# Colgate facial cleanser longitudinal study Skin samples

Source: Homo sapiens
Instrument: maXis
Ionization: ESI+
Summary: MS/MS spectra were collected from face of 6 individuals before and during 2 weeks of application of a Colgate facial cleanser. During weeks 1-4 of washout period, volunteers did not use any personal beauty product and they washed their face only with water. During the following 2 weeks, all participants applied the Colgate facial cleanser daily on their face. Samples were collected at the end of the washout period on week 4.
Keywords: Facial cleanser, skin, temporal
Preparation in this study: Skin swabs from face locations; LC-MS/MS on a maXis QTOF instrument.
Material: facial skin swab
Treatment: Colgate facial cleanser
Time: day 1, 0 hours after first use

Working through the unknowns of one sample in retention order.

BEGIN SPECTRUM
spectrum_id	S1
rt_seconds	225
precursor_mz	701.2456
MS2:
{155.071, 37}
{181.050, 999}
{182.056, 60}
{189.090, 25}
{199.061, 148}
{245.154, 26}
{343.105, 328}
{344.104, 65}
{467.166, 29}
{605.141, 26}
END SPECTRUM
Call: Tentative composition C35H41O15+. (p = 0.81)

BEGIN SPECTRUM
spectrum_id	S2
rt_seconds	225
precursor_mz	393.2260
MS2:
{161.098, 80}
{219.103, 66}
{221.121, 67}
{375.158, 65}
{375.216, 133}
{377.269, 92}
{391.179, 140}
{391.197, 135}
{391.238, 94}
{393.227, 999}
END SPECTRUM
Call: Losses from the precursor: H2O to 375.216. Tentative composition C20H34NaO6+. This scan alone may not settle the call.

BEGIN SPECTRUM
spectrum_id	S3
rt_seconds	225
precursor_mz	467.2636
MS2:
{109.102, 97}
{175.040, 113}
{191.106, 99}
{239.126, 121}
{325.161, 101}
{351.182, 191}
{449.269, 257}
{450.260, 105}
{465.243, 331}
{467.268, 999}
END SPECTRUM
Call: Low-mass fragments fit 109.102 C8H13+. No confident formula. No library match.

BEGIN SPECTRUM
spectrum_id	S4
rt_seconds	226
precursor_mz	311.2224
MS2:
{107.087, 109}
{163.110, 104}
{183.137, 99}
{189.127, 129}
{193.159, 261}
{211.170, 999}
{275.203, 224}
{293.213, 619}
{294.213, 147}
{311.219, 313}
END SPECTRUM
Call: Losses from the precursor: H2O to 293.213, 2 H2O to 275.203. Likely formula C18H30O4 ([M+H]+, ion C18H31O4+). This scan alone may not settle the call. (p = 0.77)

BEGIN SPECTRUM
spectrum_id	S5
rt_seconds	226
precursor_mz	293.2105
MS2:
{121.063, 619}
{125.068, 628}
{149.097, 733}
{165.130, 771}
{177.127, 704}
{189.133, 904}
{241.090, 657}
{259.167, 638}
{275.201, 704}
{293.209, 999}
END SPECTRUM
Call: Losses from the precursor: H2O to 275.201. Tentative composition C18H29O3+.

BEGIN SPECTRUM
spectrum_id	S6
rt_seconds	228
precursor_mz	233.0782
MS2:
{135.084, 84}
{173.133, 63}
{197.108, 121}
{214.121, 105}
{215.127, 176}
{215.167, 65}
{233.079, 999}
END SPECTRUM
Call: Tentative composition C11H14NaO4+. This scan alone may not settle the call.

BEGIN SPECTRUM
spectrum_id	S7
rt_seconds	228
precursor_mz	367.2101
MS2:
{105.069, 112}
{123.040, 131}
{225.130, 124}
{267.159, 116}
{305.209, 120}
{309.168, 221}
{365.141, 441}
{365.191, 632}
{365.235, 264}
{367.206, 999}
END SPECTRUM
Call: Tentative composition C18H32NaO6+. This scan alone may not settle the call.

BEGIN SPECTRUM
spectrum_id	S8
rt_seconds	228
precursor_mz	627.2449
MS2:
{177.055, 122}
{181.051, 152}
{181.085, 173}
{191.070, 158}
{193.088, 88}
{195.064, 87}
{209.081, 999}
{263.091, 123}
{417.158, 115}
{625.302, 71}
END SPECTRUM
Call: Tentative composition C31H40NaO12+. This scan alone may not settle the call. (p = 0.77)

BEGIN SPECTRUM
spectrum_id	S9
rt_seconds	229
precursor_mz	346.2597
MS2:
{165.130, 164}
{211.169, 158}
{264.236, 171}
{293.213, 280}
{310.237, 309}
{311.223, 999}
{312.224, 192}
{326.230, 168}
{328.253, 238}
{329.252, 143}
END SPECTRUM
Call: Losses from the precursor: H2O + NH3 to 311.223, 2 H2O to 310.237. The ion is C18H36NO5+. This scan alone may not settle the call. (p = 0.97)

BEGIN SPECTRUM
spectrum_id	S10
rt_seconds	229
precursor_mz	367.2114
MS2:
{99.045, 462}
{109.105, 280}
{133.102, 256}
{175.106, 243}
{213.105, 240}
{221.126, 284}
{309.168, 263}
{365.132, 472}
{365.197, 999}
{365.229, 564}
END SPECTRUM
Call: Tentative composition C20H31O6+. This scan alone may not settle the call.

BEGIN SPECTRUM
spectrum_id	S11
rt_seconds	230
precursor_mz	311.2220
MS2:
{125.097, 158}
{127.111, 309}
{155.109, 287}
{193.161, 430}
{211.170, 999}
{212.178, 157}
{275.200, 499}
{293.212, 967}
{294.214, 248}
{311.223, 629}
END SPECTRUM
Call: Losses from the precursor: H2O to 293.212, 2 H2O to 275.200. Likely formula C18H30O4 ([M+H]+, ion C18H31O4+). This scan alone may not settle the call. (p = 0.76)

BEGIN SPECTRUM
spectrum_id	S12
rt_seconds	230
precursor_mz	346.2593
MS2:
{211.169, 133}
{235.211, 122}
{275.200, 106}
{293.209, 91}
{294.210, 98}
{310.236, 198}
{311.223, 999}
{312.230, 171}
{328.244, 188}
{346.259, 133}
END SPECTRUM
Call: Losses from the precursor: H2O + NH3 to 311.223, 2 H2O to 310.236. Tentative composition C18H36NO5+. (p = 0.60)

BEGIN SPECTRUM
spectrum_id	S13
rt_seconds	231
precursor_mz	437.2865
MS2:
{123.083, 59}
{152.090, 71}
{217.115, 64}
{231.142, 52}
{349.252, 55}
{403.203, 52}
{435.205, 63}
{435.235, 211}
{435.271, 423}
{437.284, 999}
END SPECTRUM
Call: No confident formula. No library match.

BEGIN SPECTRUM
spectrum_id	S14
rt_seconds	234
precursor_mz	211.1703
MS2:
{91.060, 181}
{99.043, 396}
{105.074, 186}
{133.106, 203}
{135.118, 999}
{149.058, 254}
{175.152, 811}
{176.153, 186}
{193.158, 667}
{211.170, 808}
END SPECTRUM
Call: The ion is C13H23O2+. This scan alone may not settle the call.

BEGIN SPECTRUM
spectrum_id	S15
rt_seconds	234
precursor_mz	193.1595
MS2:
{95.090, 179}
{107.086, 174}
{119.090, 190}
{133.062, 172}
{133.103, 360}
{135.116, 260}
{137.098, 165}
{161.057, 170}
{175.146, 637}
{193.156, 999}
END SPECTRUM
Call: Losses from the precursor: C4H8 to 137.098. Low-mass fragments fit 135.116 C10H15+, 107.086 C8H11+. No confident formula. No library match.

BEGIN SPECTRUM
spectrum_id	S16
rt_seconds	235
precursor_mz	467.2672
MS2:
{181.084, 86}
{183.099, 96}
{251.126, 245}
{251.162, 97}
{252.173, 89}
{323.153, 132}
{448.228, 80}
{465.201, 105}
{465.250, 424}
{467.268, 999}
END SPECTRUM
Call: No confident formula. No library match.

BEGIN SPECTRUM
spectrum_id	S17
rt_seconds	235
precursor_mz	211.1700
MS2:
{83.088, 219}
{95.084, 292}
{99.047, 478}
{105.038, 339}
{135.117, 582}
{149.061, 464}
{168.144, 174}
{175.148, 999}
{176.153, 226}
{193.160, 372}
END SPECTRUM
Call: Losses from the precursor: H2O to 193.160, 2 H2O to 175.148. The ion is C13H23O2+. This scan alone may not settle the call.

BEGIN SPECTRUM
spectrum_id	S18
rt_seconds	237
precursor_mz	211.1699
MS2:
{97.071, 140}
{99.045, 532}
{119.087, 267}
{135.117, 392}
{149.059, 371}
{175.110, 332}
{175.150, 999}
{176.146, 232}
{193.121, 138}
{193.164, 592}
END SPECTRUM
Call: Losses from the precursor: 2 H2O to 175.150. The ion is C13H23O2+. This scan alone may not settle the call.

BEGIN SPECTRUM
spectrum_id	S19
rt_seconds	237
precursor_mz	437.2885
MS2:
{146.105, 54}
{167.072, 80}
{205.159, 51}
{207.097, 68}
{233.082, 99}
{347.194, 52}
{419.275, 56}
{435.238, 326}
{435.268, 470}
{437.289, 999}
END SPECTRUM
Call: No confident formula. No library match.

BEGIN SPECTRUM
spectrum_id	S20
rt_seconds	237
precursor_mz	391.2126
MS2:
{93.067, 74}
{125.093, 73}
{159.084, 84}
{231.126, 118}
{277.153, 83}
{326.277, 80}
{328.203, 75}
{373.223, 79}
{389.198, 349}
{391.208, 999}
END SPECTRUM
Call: Tentative composition C22H31O6+. This scan alone may not settle the call.

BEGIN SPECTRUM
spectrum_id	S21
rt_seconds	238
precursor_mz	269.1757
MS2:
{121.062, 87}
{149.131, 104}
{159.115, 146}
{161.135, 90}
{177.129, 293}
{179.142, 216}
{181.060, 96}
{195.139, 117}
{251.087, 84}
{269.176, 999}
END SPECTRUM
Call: Tentative composition C15H25O4+.

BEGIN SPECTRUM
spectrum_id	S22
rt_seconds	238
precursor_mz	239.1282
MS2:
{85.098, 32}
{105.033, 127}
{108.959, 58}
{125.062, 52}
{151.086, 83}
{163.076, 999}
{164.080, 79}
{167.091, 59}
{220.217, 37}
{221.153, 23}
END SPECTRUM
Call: Likely formula C13H18O4 ([M+H]+, ion C13H19O4+). Class: Benzene and substituted derivatives. This scan alone may not settle the call. (p = 0.93).
Possible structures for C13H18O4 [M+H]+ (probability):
0.17 1-(2-hydroxypropoxy)propan-2-yl benzoate, CC(O)COCC(C)OC(=O)c1ccccc1
0.08 1-(1-hydroxypropan-2-yloxy)propan-2-yl benzoate, CC(CO)OCC(C)OC(=O)c1ccccc1
0.08 2-(2-hydroxypropoxy)propyl benzoate, CC(O)COC(C)COC(=O)c1ccccc1
0.05 3-(3-hydroxypropoxy)propyl benzoate, O=C(OCCCOCCCO)c1ccccc1
0.04 2-(1-hydroxypropan-2-yloxy)propyl benzoate, CC(CO)OC(C)COC(=O)c1ccccc1
0.58 not listed

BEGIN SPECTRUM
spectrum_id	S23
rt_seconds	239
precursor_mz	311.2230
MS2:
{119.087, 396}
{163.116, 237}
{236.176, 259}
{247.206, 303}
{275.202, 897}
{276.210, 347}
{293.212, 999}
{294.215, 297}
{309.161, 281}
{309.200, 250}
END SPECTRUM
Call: Losses from the precursor: H2O to 293.212, 2 H2O to 275.202, CH2O2 + H2O to 247.206. Tentative composition C18H31O4+. Much of the strong signal is not assigned to this ion.

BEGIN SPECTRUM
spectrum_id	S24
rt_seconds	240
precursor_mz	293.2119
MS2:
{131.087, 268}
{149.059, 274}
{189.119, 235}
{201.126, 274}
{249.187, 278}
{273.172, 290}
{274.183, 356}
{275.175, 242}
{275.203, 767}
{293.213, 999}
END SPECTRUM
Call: Losses from the precursor: H2O to 275.203. The ion is C18H29O3+. This scan alone may not settle the call. Much of the strong signal is not assigned to this ion.

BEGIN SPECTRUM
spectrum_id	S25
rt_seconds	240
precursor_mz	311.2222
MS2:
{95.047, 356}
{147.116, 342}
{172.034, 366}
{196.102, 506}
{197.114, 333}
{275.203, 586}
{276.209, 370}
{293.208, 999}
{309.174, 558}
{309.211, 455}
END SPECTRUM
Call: Tentative composition C18H31O4+. Much of the strong signal is not assigned to this ion.

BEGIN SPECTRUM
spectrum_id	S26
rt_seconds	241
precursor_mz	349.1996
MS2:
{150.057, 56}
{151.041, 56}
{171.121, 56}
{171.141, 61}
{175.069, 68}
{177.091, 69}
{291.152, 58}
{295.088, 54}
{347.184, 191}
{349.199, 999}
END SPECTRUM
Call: Tentative composition C20H29O5+.

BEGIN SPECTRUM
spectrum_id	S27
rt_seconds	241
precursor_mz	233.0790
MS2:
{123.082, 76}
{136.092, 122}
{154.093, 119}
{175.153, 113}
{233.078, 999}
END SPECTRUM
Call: Tentative composition C11H14NaO4+. This scan alone may not settle the call.

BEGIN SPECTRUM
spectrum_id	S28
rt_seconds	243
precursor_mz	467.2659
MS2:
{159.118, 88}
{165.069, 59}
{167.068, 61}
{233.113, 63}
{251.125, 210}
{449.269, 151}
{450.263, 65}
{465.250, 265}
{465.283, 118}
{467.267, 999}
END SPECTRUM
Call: Low-mass fragments fit 159.118 C12H15+. No confident formula. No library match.

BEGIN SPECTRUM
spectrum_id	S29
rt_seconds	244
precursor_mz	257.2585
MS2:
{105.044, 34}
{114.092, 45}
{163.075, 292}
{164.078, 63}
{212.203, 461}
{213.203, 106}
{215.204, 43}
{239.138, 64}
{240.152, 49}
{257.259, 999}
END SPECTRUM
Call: The ion is C15H33N2O+. This scan alone may not settle the call.

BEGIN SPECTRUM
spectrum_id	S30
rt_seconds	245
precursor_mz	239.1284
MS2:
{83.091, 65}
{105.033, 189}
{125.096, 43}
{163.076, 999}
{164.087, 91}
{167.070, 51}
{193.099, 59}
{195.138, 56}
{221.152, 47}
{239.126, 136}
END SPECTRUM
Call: Likely formula C13H18O4 ([M+H]+, ion C13H19O4+). Class: Benzene and substituted derivatives. This scan alone may not settle the call. (p = 0.93).
Possible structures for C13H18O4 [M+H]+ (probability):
0.30 1-(2-hydroxypropoxy)propan-2-yl benzoate, CC(O)COCC(C)OC(=O)c1ccccc1
0.11 3-(3-hydroxypropoxy)propyl benzoate, O=C(OCCCOCCCO)c1ccccc1
0.05 2-(2-hydroxypropoxy)propyl benzoate, CC(O)COC(C)COC(=O)c1ccccc1
0.05 1-(1-hydroxypropan-2-yloxy)propan-2-yl benzoate, CC(CO)OCC(C)OC(=O)c1ccccc1
0.03 2-(1-hydroxypropan-2-yloxy)propyl benzoate, CC(CO)OC(C)COC(=O)c1ccccc1
0.46 not listed
